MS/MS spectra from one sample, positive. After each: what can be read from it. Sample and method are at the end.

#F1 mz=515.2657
107.051 104, 155.083 268 (C7H11N2O2+), 169.099 306 (C8H13N2O2+), 172.138 96, 173.101 101 (C9H17OS+), 183.103 85, 186.124 273 (C8H16N3O2+), 187.110 161, 212.096 90 (C7H18NO4S+), 244.134 96, 285.122 87 (C16H17N2O3+), 302.133 999 (C16H20N3OS+), 303.134 227, 427.150 85
Result: Ion formula probably C27H39N4O4S+. A better scan would help confirm this. Estimated probability 0.63. Eluted at 1.7 min.
Possible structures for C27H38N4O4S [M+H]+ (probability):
  0.20 Cc1ncsc1-c1ccc(CNC(=O)C2CCCN2C(=O)C(NC(=O)OC(C)(C)C)C(C)(C)C)cc1
  0.80 other

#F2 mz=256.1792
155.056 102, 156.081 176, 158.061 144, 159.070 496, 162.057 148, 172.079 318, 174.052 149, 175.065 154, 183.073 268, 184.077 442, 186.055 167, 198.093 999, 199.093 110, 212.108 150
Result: Likely calcium adduct ion: CaC12H28N2O+. A better scan would help confirm this. Estimated probability 0.66. Eluted at 3.9 min.

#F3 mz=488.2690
102.055 124 (C4H8NO2+), 120.081 450 (C8H10N+), 147.081 164 (C10H11O+), 181.096 190 (C9H13N2O2+), 182.044 642, 209.100 128, 215.140 461 (C10H19N2O3+), 217.133 613 (C13H17N2O+), 229.157 873 (C16H21O+), 243.133 149 (C11H19N2O4+), 244.131 999, 245.127 401, 247.132 130, 341.181 852 (C15H25N4O5+)
Result: Ion formula probably C21H38N5O8+. This spectrum alone may not be enough to confirm it. Estimated probability 0.54. Eluted at 1.9 min.

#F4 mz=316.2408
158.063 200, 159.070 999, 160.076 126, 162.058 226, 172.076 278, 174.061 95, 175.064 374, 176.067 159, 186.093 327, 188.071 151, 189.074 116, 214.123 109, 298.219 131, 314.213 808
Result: Likely calcium adduct ion: CaC15H36N2O2+. A better scan would help confirm this. Estimated probability 0.76. Eluted at 5.2 min.

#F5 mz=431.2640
70.069 128, 86.102 89, 128.081 108 (C5H10N3O+), 142.123 92 (C8H16NO+), 152.118 85 (C8H14N3+), 181.099 168 (C9H13N2O2+), 185.084 138, 188.083 171, 189.078 115, 217.120 999, 218.117 85 (C13H16NO2+), 235.097 85, 241.156 122, 395.206 89
Result: Ion formula probably C23H35N4O4+. This spectrum alone may not be enough to confirm it. Estimated probability 0.55. Eluted at 1.1 min.
Possible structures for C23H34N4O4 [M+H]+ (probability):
  0.07 CCC(C)C(NC(=O)C(N)Cc1c[nH]c2ccccc12)C(=O)NC(CC(C)C)C(=O)O
  0.06 CCC(C)C(NC(=O)C(CC(C)C)NC(=O)C(N)Cc1c[nH]c2ccccc12)C(=O)O
  0.05 CCC(C)C(NC(=O)C(NC(=O)C(N)Cc1c[nH]c2ccccc12)C(C)CC)C(=O)O
  0.05 CC(C)CC(NC(=O)C(CC(C)C)NC(=O)C(N)Cc1c[nH]c2ccccc12)C(=O)O
  0.77 other

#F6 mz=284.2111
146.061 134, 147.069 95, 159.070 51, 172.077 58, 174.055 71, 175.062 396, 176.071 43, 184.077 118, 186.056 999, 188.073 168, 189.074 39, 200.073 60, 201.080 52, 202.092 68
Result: Likely calcium adduct ion: CaC14H32N2O+. A better scan would help confirm this. Estimated probability 0.84. Eluted at 4.7 min.

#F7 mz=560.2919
120.085 57, 141.103 102 (C7H13N2O+), 169.097 260 (C8H13N2O2+), 217.134 70 (C13H17N2O+), 245.115 999, 246.118 168, 247.122 34, 263.143 59 (C19H19O+), 316.166 65, 360.194 31, 392.181 79 (C14H26N5O8+)
Result: Ion C24H42N5O10+, likely [M+H]+ of C24H41N5O10; structure open. A better scan would help confirm this. Estimated probability 0.89. Eluted at 2.3 min.
Possible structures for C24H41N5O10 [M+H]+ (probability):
  0.10 CCC(C)C(NC(=O)C(CCC(=O)O)NC(=O)C(N)C(C)O)C(=O)N1CCCC1C(=O)NC(C(=O)O)C(C)O (in silico)
  0.06 CC(C)CC(NC(=O)C(CCC(=O)O)NC(=O)C(N)C(C)O)C(=O)N1CCCC1C(=O)NC(C(=O)O)C(C)O (in silico)
  0.84 other

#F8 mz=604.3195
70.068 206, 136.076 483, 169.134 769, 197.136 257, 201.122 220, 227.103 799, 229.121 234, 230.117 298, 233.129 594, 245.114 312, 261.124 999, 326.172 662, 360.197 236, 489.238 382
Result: [M+H]+ of C29H42N6O8; a weak lead is CC(C)C(N)C(=O)N1CCCC1C(=O)NC(Cc1ccc(O)cc1)C(=O)N1CCCC1C(=O)NC(CCC(N)=O)C(=O)O or something close to it. What was isolated is the M+1 isotope of that ion. Estimated probability 0.62. Eluted at 2.3 min.

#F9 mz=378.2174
86.100 480, 125.072 152 (C6H9N2O+), 157.064 371 (C11H9O+), 167.084 634 (C13H11+), 175.072 297, 183.147 185, 184.112 229 (C13H14N+), 195.083 247, 203.066 271, 212.105 626 (C14H14NO+), 229.156 999, 230.160 219, 270.146 225 (C17H20NO2+), 309.147 319
Result: Ion formula probably C23H28N3O2+. Estimated probability 0.51. Eluted at 2.6 min.

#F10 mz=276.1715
146.059 49 (C9H8NO+), 147.070 178, 158.056 56, 159.068 197, 160.073 98, 172.075 52 (C11H10NO+), 175.064 999, 176.067 159, 186.090 62 (C12H12NO+ (C3H10N2O lost)), 188.073 159, 189.079 117, 202.087 163 (C12H12NO2+ (C3H10N2 lost)), 273.207 102, 274.182 754
Result: Ion formula probably C15H22N3O2+. This spectrum alone may not be enough to confirm it. Estimated probability 0.55. Eluted at 4.2 min.
Possible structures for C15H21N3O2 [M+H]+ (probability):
  0.12 3-(4-aminobutyl)-6-benzylpiperazine-2,5-dione, NCCCCC1NC(=O)C(Cc2ccccc2)NC1=O
  0.88 other

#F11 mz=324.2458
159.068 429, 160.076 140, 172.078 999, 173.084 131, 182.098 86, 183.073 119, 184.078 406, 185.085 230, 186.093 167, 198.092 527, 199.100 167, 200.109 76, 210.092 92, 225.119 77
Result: Likely calcium adduct ion: CaC17H36N2O+. Estimated probability 0.70. Eluted at 5.2 min.

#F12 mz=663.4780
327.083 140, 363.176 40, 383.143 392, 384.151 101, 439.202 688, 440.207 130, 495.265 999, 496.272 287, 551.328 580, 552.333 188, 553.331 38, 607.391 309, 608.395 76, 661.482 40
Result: Ion formula probably C37H68NaO8+. This spectrum alone may not be enough to confirm it. Some main peaks are unassigned, so the spectrum may be mixed. Eluted at 6.5 min.

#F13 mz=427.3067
70.068 61, 86.097 43, 162.087 37, 169.134 212, 183.151 94, 184.154 54, 185.167 161, 186.171 37, 197.128 69, 211.146 129 (C16H19+), 215.140 999 (C15H19O+), 216.143 111, 229.162 41, 310.215 51
Result: Ion formula probably C24H43O6+. This spectrum alone may not be enough to confirm it. Estimated probability 0.53. Eluted at 2.4 min.

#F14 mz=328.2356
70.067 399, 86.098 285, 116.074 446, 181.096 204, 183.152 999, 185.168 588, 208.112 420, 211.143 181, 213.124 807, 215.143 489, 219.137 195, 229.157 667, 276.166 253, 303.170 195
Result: Ion formula probably C14H34NO7+. This spectrum alone may not be enough to confirm it. Some main peaks are unassigned, so the spectrum may be mixed. Eluted at 2.1 min.

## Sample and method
Source: Pseudomonas aeruginosa
Mass spectrometer: microTOF LC
Strain: PA14
Genotype: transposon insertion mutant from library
Extract: ethyl acetate/methanol
Data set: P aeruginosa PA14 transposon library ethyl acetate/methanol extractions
